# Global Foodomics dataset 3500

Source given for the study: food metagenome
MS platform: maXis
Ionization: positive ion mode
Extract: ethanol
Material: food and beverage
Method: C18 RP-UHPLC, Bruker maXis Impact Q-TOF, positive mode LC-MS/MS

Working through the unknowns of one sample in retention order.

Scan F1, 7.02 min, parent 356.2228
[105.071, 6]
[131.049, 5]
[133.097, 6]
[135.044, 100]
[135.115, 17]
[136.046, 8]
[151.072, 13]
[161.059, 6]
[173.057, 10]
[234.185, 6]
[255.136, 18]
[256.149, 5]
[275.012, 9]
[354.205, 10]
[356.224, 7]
Ranked ion formulas (unconfirmed): C22H30NO3+ (score 0.61, explains 42%). The first would be C22H29NO3 as [M+H]+. Assuming C22H30NO3+: main product ions: 234.185 C15H24NO+, 161.059 C10H9O2+, 105.071 C8H9+. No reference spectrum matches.

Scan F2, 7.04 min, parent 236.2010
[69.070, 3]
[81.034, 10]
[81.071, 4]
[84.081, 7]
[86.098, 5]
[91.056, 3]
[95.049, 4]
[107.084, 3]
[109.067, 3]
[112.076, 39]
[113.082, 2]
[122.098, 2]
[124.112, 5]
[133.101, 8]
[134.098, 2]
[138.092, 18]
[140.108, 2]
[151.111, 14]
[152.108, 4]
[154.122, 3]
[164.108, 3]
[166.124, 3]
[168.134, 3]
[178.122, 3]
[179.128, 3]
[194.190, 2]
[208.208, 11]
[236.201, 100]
Assigned ions: 151.111 C10H15O+, 138.092 C8H12NO+, 133.101 C10H13+, 112.076 C6H10NO+, 84.081 C5H10N+, 81.034 C5H5O+. Likely the lipid FA 10:2 amide of piperidine (C15H25NO, [M+H]+). Estimated probability 0.75.

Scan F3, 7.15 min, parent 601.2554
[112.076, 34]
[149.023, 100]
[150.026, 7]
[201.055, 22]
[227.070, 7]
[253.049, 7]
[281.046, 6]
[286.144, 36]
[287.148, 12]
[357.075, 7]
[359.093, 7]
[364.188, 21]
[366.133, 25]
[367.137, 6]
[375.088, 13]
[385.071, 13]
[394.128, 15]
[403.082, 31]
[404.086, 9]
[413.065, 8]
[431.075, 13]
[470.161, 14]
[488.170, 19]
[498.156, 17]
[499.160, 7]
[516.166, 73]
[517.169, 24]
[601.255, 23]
Peaks explained: 516.166 C29H26NO8+, 149.023 C8H5O3+. Ion formula probably C34H37N2O8+. Estimated probability 0.70.

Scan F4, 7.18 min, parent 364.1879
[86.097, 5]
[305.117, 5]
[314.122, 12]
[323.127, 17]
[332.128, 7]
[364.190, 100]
The ion is C21H27NNaO3+. This ion alone may not settle the call.

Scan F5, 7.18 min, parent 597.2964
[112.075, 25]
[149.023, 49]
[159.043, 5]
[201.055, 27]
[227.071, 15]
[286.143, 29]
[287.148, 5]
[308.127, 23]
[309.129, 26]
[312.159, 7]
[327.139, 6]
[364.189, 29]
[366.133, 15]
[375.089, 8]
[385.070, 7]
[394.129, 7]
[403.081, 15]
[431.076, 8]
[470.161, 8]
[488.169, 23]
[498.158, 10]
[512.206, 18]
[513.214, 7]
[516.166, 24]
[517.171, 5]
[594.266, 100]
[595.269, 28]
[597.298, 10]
Peaks explained: 286.143 C17H20NO3+, 149.023 C8H5O3+. C36H41N2O6+; most likely C36H40N2O6 as [M+H]+. No structure assigned. Class: Benzodioxoles. Estimated probability 0.92.
Ranked candidates for C36H40N2O6 [M+H]+: O=C(C1C=CC(C=Cc2ccc3c(c2)OCO3)C(C=Cc2ccc3c(c2)OCO3)C1C(=O)N1CCCCC1)N1CCCCC1 (5%); Pipercyclobutanamide B, O=C(C=CC1C(C=CC=Cc2ccc3c(c2)OCO3)C(C(=O)N2CCCCC2)C1c1ccc2c(c1)OCO2)N1CCCCC1 (5%); O=C(C=CC1C(C=Cc2ccc3c(c2)OCO3)C(C=Cc2ccc3c(c2)OCO3)C1C(=O)N1CCCCC1)N1CCCCC1 (3%); none of these (87%)

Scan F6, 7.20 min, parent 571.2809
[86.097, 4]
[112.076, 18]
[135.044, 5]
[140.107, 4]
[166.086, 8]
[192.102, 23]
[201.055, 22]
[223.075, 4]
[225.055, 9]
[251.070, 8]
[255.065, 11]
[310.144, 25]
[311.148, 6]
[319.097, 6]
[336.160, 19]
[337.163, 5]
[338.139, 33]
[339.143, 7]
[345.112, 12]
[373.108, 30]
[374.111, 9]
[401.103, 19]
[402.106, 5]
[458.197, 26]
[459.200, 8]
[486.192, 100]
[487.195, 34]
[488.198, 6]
Fragment formulas: 486.192 C29H28NO6+, 458.197 C28H28NO5+, 373.108 C23H17O5+, 338.139 C20H20NO4+. Tentatively O=C(C1C=CC(c2ccc3c(c2)OCO3)C(C=Cc2ccc3c(c2)OCO3)C1C(=O)N1CCCCC1)N1CCCCC1 or a related isomer (C34H38N2O6, [M+H]+). Class: Benzodioxoles. Estimated probability 0.51.
Ranked candidates for C34H38N2O6 [M+H]+: O=C(C1C=CC(c2ccc3c(c2)OCO3)C(C=Cc2ccc3c(c2)OCO3)C1C(=O)N1CCCCC1)N1CCCCC1 (29%); O=C(C1C=CC(c2ccc3c(c2)OCO3)C(C(=O)N2CCCCC2)C1C=Cc1ccc2c(c1)OCO2)N1CCCCC1 (13%); Pipercyclobutanamide A(rel), O=C(C=CC1C(C=Cc2ccc3c(c2)OCO3)C(C(=O)N2CCCCC2)C1c1ccc2c(c1)OCO2)N1CCCCC1 (5%); O=C(C=CC1C(c2ccc3c(c2)OCO3)C=CC(C(=O)N2CCCCC2)C1c1ccc2c(c1)OCO2)N1CCCCC1 (5%); O=C(C1C(C=Cc2ccc3c(c2)OCO3)C(C=Cc2ccc3c(c2)OCO3)C1C(=O)N1CCCCC1)N1CCCCC1 (3%); none of these (45%)

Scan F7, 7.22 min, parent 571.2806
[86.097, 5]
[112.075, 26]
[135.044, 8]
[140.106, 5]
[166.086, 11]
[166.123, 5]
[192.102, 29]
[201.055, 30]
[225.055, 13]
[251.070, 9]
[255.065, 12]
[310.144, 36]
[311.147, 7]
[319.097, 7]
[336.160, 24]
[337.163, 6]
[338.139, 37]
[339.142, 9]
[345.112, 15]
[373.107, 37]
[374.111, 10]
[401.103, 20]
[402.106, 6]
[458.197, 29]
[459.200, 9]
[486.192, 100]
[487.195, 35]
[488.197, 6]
Assigned ions: 486.192 C29H28NO6+, 373.107 C23H17O5+. Tentatively O=C(C1C=CC(c2ccc3c(c2)OCO3)C(C=Cc2ccc3c(c2)OCO3)C1C(=O)N1CCCCC1)N1CCCCC1 or a related isomer (C34H38N2O6, [M+H]+). Class: Benzodioxoles. Estimated probability 0.51.
Ranked candidates for C34H38N2O6 [M+H]+: O=C(C1C=CC(c2ccc3c(c2)OCO3)C(C=Cc2ccc3c(c2)OCO3)C1C(=O)N1CCCCC1)N1CCCCC1 (29%); O=C(C1C=CC(c2ccc3c(c2)OCO3)C(C(=O)N2CCCCC2)C1C=Cc1ccc2c(c1)OCO2)N1CCCCC1 (13%); Pipercyclobutanamide A(rel), O=C(C=CC1C(C=Cc2ccc3c(c2)OCO3)C(C(=O)N2CCCCC2)C1c1ccc2c(c1)OCO2)N1CCCCC1 (5%); O=C(C=CC1C(c2ccc3c(c2)OCO3)C=CC(C(=O)N2CCCCC2)C1c1ccc2c(c1)OCO2)N1CCCCC1 (5%); O=C(C1C(C=Cc2ccc3c(c2)OCO3)C(C=Cc2ccc3c(c2)OCO3)C1C(=O)N1CCCCC1)N1CCCCC1 (3%); none of these (45%)

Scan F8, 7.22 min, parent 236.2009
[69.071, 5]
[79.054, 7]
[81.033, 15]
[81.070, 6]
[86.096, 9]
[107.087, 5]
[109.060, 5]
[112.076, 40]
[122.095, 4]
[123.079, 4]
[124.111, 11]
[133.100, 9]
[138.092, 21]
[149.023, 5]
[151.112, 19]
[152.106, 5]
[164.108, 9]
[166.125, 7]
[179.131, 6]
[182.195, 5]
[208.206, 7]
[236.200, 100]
Mass differences fit CO to 208.206. Main product ions: 151.112 C10H15O+, 138.092 C8H12NO+, 133.100 C10H13+, 124.111 C8H14N+, 112.076 C6H10NO+, 81.033 C5H5O+. Likely the lipid FA 10:2 amide of piperidine (C15H25NO, [M+H]+). Estimated probability 0.74.

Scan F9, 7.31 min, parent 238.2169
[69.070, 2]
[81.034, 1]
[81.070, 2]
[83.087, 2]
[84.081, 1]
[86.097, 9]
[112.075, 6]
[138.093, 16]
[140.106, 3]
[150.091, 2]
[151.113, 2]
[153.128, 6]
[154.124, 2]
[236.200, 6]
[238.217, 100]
Assigned ions: 153.128 C10H17O+, 112.075 C6H10NO+, 86.097 C5H12N+, 81.070 C6H9+. The ion is C15H28NO+.

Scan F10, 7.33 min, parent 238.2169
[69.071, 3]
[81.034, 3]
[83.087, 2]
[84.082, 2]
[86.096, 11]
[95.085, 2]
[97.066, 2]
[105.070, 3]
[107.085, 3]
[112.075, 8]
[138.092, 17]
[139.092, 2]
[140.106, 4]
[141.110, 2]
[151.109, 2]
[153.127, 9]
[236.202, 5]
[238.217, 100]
Assigned ions: 138.092 C8H12NO+, 86.096 C5H12N+. Tentatively the lipid FA 10:1 amide of piperidine (C15H27NO, [M+H]+). Estimated probability 0.66.

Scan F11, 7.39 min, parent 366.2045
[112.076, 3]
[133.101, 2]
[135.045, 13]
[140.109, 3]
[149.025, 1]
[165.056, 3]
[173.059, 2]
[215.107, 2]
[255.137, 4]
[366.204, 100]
The ion is C21H29NNaO3+. This ion alone may not settle the call.

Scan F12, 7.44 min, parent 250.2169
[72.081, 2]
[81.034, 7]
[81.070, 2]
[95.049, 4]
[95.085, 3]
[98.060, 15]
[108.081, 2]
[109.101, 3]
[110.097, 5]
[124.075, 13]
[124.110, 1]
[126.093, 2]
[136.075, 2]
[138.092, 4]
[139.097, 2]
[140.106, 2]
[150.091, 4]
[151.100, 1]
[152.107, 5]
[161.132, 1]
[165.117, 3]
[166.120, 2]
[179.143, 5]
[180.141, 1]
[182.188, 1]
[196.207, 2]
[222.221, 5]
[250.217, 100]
Mass differences fit CO to 222.221. Main product ions: 124.075 C7H10NO+, 98.060 C5H8NO+, 81.034 C5H5O+. Tentatively the lipid FA 12:2 amide of pyrrolidine (C16H27NO, [M+H]+). Estimated probability 0.68.

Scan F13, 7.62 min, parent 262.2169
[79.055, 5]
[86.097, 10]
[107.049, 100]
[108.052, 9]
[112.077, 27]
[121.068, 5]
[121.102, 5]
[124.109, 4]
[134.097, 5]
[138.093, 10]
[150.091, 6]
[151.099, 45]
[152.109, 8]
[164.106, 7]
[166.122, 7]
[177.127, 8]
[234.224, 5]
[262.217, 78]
Peaks explained: 177.127 C12H17O+, 107.049 C7H7O+, 86.097 C5H12N+. Tentatively the lipid FA 12:3 amide of piperidine (C17H27NO, [M+H]+). Estimated probability 0.81.

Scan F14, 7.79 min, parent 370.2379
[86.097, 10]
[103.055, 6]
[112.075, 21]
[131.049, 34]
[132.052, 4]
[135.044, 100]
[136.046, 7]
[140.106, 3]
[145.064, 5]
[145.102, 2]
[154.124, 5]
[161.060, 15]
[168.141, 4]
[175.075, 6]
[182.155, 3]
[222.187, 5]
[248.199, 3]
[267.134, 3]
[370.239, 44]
Fragment formulas: 131.049 C9H7O+, 112.075 C6H10NO+. [M+H]+ of C23H31NO3; best candidate, uncertain: O=C(C=CCCCCCCC=Cc1ccc2c(c1)OCO2)N1CCCCC1. Class: Benzodioxoles. Estimated probability 0.56.
Ranked candidates for C23H31NO3 [M+H]+: O=C(C=CCCCCCCC=Cc1ccc2c(c1)OCO2)N1CCCCC1 (56%); none of these (44%)

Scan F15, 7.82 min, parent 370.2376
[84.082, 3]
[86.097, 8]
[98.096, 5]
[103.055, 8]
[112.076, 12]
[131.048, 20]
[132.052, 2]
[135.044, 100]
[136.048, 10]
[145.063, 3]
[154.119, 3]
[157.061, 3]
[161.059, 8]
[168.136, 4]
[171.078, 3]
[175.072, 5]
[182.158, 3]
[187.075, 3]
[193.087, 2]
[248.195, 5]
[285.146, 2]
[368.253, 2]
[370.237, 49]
Assigned ions: 131.048 C9H7O+, 112.076 C6H10NO+. [M+H]+ of C23H31NO3; best candidate, uncertain: O=C(C=CCCCCCCC=Cc1ccc2c(c1)OCO2)N1CCCCC1. Estimated probability 0.58.
Ranked candidates for C23H31NO3 [M+H]+: O=C(C=CCCCCCCC=Cc1ccc2c(c1)OCO2)N1CCCCC1 (58%); none of these (42%)

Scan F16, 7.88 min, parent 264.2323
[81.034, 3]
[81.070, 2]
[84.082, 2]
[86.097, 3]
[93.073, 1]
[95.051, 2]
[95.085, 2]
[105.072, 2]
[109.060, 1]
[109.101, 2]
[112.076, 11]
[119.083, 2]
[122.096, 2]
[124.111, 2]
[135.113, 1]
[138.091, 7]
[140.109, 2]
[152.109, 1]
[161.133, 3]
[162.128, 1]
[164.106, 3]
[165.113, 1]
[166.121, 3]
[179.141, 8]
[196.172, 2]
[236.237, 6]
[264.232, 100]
Mass differences fit CO to 236.237. Ion formula probably C17H30NO+. This scan alone may not settle the call. Estimated probability 0.82.
Ranked candidates for C17H29NO [M+H]+: 5,9,13-trimethyltetradeca-4,8,12-trienamide, CC(C)=CCCC(C)=CCCC(C)=CCCC(N)=O (8%); N,N,3,7,11-pentamethyldodeca-2,6,10-trienamide, CC(C)=CCCC(C)=CCCC(C)=CC(=O)N(C)C (3%); none of these (89%)

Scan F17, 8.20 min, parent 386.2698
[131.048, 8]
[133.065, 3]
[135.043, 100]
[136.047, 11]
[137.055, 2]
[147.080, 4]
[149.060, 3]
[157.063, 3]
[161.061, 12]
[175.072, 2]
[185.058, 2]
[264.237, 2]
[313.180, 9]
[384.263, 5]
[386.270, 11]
Ranked ion formulas (unconfirmed): C24H36NO3+ (score 0.73, explains 48%). The first would be C24H35NO3 as [M+H]+. Assuming C24H36NO3+: main product ions: 313.180 C20H25O3+, 131.048 C9H7O+. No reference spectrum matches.

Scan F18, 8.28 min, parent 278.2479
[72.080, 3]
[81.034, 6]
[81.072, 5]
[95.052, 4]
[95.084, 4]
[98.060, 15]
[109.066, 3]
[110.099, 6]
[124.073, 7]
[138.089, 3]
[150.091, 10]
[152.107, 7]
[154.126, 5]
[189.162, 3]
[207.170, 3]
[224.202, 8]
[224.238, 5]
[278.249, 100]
Ion formula probably C18H32NO+. The call may need more than this one scan.

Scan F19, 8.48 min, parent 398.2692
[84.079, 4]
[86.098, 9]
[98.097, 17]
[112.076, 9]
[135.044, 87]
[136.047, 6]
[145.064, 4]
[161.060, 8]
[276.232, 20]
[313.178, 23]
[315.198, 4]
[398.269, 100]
Fragment formulas: 313.178 C20H25O3+, 276.232 C18H30NO+. Tentatively O=C(C=CCCCCCCCCC=Cc1ccc2c(c1)OCO2)N1CCCCC1 or a related isomer (C25H35NO3, [M+H]+). Class: Benzodioxoles. Estimated probability 0.56.
Ranked candidates for C25H35NO3 [M+H]+: O=C(C=CCCCCCCCCC=Cc1ccc2c(c1)OCO2)N1CCCCC1 (56%); none of these (44%)
